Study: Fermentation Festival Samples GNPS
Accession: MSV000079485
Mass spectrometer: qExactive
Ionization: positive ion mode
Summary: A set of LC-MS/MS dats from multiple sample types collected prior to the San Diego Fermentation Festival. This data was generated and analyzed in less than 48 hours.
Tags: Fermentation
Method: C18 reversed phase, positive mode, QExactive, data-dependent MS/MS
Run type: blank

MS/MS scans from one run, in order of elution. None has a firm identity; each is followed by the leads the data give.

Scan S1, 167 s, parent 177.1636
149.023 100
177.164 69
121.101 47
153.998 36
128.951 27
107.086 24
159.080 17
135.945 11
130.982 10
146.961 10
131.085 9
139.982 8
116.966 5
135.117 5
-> Low-mass fragments fit 121.101 C9H13+, 107.086 C8H11+. No formula scored well. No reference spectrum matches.

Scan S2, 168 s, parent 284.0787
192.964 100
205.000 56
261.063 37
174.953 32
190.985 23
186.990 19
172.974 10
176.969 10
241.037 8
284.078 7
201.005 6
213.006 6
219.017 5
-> Reads as metal adduct ion.

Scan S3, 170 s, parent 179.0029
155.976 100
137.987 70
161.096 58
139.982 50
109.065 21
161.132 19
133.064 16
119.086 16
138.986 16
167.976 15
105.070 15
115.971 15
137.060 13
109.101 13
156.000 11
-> No formula scored well. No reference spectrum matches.

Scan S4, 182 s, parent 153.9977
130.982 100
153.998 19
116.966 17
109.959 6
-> Reads as inorganic or metal-containing ion.

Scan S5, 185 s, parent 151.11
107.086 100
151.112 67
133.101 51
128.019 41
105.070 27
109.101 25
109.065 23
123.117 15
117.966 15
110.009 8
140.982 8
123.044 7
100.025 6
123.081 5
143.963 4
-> Low-mass fragments fit 133.101 C10H13+, 123.117 C9H15+, 109.101 C8H13+, 107.086 C8H11+, 105.070 C8H9+. No formula scored well. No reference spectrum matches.

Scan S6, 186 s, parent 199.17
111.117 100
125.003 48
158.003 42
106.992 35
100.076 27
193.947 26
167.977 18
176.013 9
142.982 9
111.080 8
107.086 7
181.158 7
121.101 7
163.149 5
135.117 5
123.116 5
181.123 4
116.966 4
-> Low-mass fragments fit 111.117 C8H15+. No formula scored well. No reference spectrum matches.

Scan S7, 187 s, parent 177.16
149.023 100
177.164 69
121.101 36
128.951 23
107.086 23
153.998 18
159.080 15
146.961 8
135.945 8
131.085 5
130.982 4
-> No formula scored well. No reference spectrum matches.

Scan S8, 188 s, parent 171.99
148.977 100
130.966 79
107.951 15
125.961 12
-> Reads as inorganic or metal-containing ion.

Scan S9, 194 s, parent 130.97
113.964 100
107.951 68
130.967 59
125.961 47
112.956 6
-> Reads as inorganic or metal-containing ion.

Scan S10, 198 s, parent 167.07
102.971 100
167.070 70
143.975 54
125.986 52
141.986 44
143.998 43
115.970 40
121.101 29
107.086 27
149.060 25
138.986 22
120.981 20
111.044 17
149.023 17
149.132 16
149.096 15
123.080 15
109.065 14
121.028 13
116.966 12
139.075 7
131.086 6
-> Low-mass fragments fit 107.086 C8H11+. No formula scored well. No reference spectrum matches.

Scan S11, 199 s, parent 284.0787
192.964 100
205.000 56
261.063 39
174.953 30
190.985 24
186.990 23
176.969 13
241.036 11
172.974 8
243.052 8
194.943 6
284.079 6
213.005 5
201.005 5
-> Reads as metal adduct ion.

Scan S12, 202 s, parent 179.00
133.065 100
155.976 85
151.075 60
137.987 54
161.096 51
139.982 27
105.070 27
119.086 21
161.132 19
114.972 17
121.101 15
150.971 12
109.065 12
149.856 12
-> No formula scored well. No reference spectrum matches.

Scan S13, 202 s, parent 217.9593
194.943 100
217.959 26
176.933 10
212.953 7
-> Reads as inorganic or metal-containing ion.

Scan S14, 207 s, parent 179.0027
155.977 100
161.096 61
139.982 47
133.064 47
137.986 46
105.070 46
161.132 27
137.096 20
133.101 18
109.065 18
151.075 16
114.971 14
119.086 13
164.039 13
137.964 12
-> No formula scored well. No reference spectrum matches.

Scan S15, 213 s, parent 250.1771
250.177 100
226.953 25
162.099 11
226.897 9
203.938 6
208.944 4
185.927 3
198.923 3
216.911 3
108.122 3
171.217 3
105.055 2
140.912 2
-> Reads as inorganic or metal-containing ion. This scan alone may not settle the call.

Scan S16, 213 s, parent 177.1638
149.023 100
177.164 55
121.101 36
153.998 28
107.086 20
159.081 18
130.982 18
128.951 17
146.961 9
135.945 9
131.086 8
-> Low-mass fragments fit 121.101 C9H13+, 107.086 C8H11+. No formula scored well. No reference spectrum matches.

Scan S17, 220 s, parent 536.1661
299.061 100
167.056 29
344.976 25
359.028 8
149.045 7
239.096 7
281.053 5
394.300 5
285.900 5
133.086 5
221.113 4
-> Reads as siloxane background ion.

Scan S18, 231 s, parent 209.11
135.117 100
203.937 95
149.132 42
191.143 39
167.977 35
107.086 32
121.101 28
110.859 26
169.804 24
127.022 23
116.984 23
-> Low-mass fragments fit 121.101 C9H13+, 107.086 C8H11+. No formula scored well. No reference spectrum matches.

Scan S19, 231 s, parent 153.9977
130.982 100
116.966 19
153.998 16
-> Reads as inorganic or metal-containing ion.

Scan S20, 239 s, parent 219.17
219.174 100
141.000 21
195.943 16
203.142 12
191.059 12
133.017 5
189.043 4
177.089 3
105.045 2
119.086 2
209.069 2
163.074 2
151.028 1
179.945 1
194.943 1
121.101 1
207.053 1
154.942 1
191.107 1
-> No formula scored well. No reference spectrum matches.

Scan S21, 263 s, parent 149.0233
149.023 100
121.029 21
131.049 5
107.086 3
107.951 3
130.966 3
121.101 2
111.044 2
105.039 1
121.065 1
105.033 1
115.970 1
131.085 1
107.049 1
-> No formula scored well. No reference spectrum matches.

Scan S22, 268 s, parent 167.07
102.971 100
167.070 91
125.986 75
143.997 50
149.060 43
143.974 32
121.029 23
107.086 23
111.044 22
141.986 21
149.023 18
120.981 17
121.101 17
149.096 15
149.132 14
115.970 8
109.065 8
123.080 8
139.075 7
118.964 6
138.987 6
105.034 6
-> Low-mass fragments fit 107.086 C8H11+. No formula scored well. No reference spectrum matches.
